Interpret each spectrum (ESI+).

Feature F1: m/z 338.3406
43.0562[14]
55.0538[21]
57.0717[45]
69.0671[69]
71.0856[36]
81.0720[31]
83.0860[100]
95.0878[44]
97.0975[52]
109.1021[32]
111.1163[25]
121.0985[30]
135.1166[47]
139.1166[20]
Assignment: Composition C22H44NO+; not identified further. This scan alone may not settle the call. Some main peaks are unassigned, so the spectrum may be mixed. Observed at 9.6 min.

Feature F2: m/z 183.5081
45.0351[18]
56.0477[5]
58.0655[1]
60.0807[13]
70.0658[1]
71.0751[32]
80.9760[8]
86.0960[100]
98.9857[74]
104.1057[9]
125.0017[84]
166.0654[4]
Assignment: Formula: undetermined. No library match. The spectrum may be mixed. Observed at 8.2 min.

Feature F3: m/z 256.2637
43.0535[100] C3H7+
71.0857[100] C5H11+
89.0561[100]
93.0653[100]
102.0911[100] C5H12NO+
137.0922[100]
256.2648[100] C16H34NO+ (precursor)
Assignment: Ion formula probably C16H34NO+. Estimated probability 0.71. Observed at 9.7 min.
Possible structures for C16H33NO [M+H]+ (probability): 0.11 N-undecylpentanamide, CCCCCCCCCCCNC(=O)CCCC | 0.05 N-(9-methyldecyl)pentanamide, CCCCC(=O)NCCCCCCCCC(C)C | 0.84 none of these

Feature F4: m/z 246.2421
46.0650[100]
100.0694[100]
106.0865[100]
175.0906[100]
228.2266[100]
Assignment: Ion formula probably C14H32NO2+. The spectrum may be mixed. Observed at 9.6 min.

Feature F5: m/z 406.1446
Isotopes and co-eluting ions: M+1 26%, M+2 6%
84.0444[38] C4H6NO+
97.0229[11]
98.0290[11]
102.0542[24] C4H8NO2+
112.0486[13]
130.0493[68] C5H8NO3+
148.0604[100] C5H10NO4+
168.0670[13]
195.0783[8]
214.0747[17]
241.0828[13] C10H13N2O5+
259.0821[11] C11H15O7+
260.0692[13]
277.1067[13]
Assignment: Tentatively H-gamma-Glu-gamma-Glu-Glu-OH, NC(CCC(=O)NC(CCC(=O)NC(CCC(=O)O)C(=O)O)C(=O)O)C(=O)O (C15H23N3O10, [M+H]+). Likely class: Carboxylic acids and derivatives. Estimated probability 0.52. Observed at 8.1 min.
Possible structures for C15H23N3O10 [M+H]+ (probability): 0.52 H-gamma-Glu-gamma-Glu-Glu-OH, NC(CCC(=O)NC(CCC(=O)NC(CCC(=O)O)C(=O)O)C(=O)O)C(=O)O | 0.06 H-Glu-Glu-Glu-OH, NC(CCC(=O)O)C(=O)NC(CCC(=O)O)C(=O)NC(CCC(=O)O)C(=O)O | 0.05 NC(CCC(=O)NC(CCC(=O)O)C(=O)NC(CCC(=O)O)C(=O)O)C(=O)O | 0.03 NC(CCC(=O)O)C(=O)NC(CCC(=O)NC(CCC(=O)O)C(=O)O)C(=O)O | 0.34 none of these

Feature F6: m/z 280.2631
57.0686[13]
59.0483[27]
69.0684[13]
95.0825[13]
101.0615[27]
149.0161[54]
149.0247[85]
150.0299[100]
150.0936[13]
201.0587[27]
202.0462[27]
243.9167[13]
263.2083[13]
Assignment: Ion formula probably C18H34NO+. This ion alone may not settle the call. Some main peaks are unassigned, so the spectrum may be mixed. The spectrum may be mixed. Observed at 9.7 min.

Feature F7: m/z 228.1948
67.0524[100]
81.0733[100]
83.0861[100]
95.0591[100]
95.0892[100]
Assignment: Composition C13H26NO2+; not identified further. This scan alone may not settle the call. Some main peaks are unassigned, so the spectrum may be mixed. The spectrum may be mixed. Observed at 9.7 min.

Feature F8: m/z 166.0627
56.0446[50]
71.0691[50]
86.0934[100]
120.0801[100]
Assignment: Composition C5H13NO3P+; not identified further. This ion alone may not settle the call. Some main peaks are unassigned, so the spectrum may be mixed. Observed at 8.2 min.

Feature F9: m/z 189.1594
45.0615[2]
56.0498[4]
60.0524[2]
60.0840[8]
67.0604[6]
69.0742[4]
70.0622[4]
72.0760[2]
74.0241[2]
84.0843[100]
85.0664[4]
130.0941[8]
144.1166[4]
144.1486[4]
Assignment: Ion formula probably C9H21N2O2+. This spectrum alone may not be enough to confirm it. Some main peaks are unassigned, so the spectrum may be mixed. Observed at 8.2 min.

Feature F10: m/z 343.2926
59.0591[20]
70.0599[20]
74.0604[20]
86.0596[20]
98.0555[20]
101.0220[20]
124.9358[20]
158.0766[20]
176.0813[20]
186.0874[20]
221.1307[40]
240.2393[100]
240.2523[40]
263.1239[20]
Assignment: Low-mass fragments fit 86.0596 C4H8NO+, 74.0604 C3H8NO+, 59.0591 C2H7N2+. Formula: undetermined. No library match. Observed at 9.7 min.

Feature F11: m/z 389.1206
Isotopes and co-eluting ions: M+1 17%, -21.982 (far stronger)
60.0797[2]
84.0805[5] C5H10N+
86.0934[11]
104.1057[37] C5H14NO+
128.0745[6]
130.0861[3]
146.9800[44]
206.0546[100] C5H14NNaO4P+
225.1250[12] C9H22O4P+
255.1344[2]
273.1490[3]
389.1261[1]
Assignment: Tentatively Phosphocholine, C[N+](C)(C)CCOP(=O)([O-])O (C5H14NO4P, [2M+Na]+). This ion alone may not settle the call. Estimated probability 0.56. Observed at 8.3 min.

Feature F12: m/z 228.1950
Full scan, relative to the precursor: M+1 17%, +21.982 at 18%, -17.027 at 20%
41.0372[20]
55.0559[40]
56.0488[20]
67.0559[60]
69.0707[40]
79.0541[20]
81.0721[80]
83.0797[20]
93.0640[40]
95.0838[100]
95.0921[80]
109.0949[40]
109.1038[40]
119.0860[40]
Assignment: Ion formula probably C13H26NO2+. Some main peaks are unassigned, so the spectrum may be mixed. Observed at 9.7 min.

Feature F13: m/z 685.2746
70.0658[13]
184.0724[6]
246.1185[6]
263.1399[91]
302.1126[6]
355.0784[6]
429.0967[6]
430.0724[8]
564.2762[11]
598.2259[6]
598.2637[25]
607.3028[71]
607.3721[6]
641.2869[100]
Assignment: Neutral losses: CO2 to 641.2869. Low-mass fragments fit 70.0658 C4H8N+. Formula: undetermined. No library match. Observed at 8.9 min.

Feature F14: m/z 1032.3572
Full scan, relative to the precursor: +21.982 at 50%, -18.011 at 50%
204.0846[50]
222.0992[88]
325.1177[49]
366.1495[21] C25H20NO2+
384.1499[37] C14H26NO11+
487.1493[26]
546.2009[38]
708.2332[26]
852.2923[26] C32H54NO25+
870.3058[60] C32H56NO26+
870.3307[55] C29H60NO28+
870.3680[26]
1014.3502[46] C38H64NO30+ (loss of H2O)
1032.3717[100] C38H66NO31+ (precursor)
Assignment: C38H66NO31+; most likely C38H65NO31 as [M+H]+. No structure assigned. Likely class: Organooxygen compounds. Estimated probability 0.81. Observed at 8.4 min.
Possible structures for C38H65NO31 [M+H]+ (probability): 0.05 CC(=O)NC1C(O)OC(CO)C(OC2OC(COC3OC(COC4OC(CO)C(O)C(O)C4O)C(O)C(OC4OC(CO)C(O)C(O)C4O)C3O)C(O)C(O)C2O)C1OC1OC(CO)C(O)C(O)C1O | 0.05 CC(=O)NC1C(O)OC(CO)C(OC2OC(COC3OC(COC4OC(CO)C(O)C(O)C4O)C(O)C(OC4OC(CO)C(O)C(O)C4O)C3O)C(O)C(OC3OC(CO)C(O)C(O)C3O)C2O)C1O | 0.04 CC(=O)NC1C(O)OC(CO)C(OC2OC(COC3OC(CO)C(O)C(OC4OC(CO)C(O)C(O)C4O)C3OC3OC(CO)C(O)C(O)C3O)C(O)C(OC3OC(CO)C(O)C(O)C3O)C2O)C1O | 0.86 none of these

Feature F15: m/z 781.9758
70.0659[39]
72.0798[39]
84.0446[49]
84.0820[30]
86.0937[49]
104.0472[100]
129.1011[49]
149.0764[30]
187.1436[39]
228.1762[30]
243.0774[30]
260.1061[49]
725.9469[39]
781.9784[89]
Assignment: Low-mass fragments fit 84.0820 C5H10N+, 84.0446 C4H6NO+, 72.0798 C4H10N+, 70.0659 C4H8N+. Formula: undetermined. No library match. The spectrum may be mixed. Observed at 8.8 min.

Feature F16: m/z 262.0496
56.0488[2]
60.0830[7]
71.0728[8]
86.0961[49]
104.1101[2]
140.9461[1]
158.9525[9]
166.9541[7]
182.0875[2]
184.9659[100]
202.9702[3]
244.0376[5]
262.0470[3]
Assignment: Candidate ion formulas, none certain: C8H12N3O5S+ (score 0.12, explains 63%). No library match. Observed at 8.5 min.

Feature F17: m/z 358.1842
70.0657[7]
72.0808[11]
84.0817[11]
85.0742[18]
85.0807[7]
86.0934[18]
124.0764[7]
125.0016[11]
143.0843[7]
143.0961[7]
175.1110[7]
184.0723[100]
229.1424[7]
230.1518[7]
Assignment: Low-mass fragments fit 124.0764 C7H10NO+, 84.0817 C5H10N+, 72.0808 C4H10N+, 70.0657 C4H8N+. Formula: undetermined. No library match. Observed at 8.2 min.

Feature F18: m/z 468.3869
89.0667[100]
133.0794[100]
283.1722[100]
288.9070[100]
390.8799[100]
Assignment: Ion formula probably C24H54NO7+. This scan alone may not settle the call. Some main peaks are unassigned, so the spectrum may be mixed. The spectrum may be mixed. Observed at 9.7 min.

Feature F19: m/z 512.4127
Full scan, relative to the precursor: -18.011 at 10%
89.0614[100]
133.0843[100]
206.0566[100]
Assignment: Ion formula probably C26H58NO8+. Observed at 9.7 min.

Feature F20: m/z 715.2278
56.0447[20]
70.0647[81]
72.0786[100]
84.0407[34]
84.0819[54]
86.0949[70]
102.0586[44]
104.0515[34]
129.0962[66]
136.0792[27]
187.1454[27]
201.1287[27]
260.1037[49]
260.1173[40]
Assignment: Low-mass fragments fit 84.0819 C5H10N+, 70.0647 C4H8N+. Formula: undetermined. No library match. The spectrum may be mixed. Observed at 8.7 min.

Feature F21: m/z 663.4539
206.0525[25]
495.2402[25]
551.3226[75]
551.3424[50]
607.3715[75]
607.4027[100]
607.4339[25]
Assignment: Ion formula probably C42H64O4P+. This scan alone may not settle the call. Some main peaks are unassigned, so the spectrum may be mixed. The spectrum may be mixed. Observed at 9.7 min.

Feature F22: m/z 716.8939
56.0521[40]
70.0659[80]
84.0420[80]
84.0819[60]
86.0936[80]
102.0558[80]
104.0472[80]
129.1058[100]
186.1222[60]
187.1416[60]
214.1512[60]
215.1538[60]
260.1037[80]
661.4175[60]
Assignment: Low-mass fragments fit 102.0558 C4H8NO2+, 84.0819 C5H10N+, 70.0659 C4H8N+. Formula: undetermined. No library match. The spectrum may be mixed. Observed at 8.7 min.

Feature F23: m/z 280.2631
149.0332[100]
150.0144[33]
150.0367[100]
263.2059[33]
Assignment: Ion formula probably C18H34NO+. Some main peaks are unassigned, so the spectrum may be mixed. The spectrum may be mixed. Observed at 9.7 min.

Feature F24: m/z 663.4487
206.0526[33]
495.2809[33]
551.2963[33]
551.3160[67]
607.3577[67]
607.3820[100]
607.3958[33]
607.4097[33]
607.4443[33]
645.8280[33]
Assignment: Ion formula probably C42H64O4P+. This scan alone may not settle the call. Some main peaks are unassigned, so the spectrum may be mixed. The spectrum may be mixed. Observed at 9.7 min.

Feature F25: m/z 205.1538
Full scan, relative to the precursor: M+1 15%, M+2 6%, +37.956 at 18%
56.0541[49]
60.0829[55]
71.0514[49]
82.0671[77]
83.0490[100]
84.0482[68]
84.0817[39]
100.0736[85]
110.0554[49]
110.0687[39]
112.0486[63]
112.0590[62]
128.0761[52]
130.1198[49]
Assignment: Ion formula probably C9H21N2O3+. This spectrum alone may not be enough to confirm it. Some main peaks are unassigned, so the spectrum may be mixed. Observed at 8.1 min.

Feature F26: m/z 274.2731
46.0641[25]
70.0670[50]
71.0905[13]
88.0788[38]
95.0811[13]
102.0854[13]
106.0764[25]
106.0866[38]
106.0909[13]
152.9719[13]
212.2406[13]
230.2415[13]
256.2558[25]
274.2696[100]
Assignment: Low-mass fragments fit 106.0866 C4H12NO2+, 46.0641 C2H8N+. Formula: undetermined. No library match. Observed at 9.7 min.

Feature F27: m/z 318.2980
256.2624[33] C16H34NO+ (loss of C2H6O2)
270.2766[100] C17H36NO+ (loss of CH4O2)
270.2951[33]
318.2973[33] C18H40NO3+ (precursor)
Assignment: Composition C18H40NO3+; not identified further. This scan alone may not settle the call. Estimated probability 0.97. The spectrum may be mixed. Observed at 9.7 min.

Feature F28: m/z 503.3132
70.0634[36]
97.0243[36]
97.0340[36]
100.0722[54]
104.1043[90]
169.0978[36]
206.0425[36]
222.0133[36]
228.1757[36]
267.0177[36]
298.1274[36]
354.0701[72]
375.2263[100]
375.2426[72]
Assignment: Formula: undetermined. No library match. Observed at 8.6 min.

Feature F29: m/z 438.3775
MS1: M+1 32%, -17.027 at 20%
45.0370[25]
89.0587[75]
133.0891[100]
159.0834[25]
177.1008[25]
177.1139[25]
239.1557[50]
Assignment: Ion formula probably C23H52NO6+. Estimated probability 0.58. Observed at 9.7 min.

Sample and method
Organism or sample type: Homo sapiens
Acquired on: ABI Sciex 6600 TripleTOF
Sample metadata: material: Cultured cells; strain: PLC/PRF/5 (PLC) hepatocellular carcinoma cell line; genotype: wild type; chromatography: HILIC; ACQUITY UPLC BEH Amide (100 x 2.1mm,1.7um)
Study: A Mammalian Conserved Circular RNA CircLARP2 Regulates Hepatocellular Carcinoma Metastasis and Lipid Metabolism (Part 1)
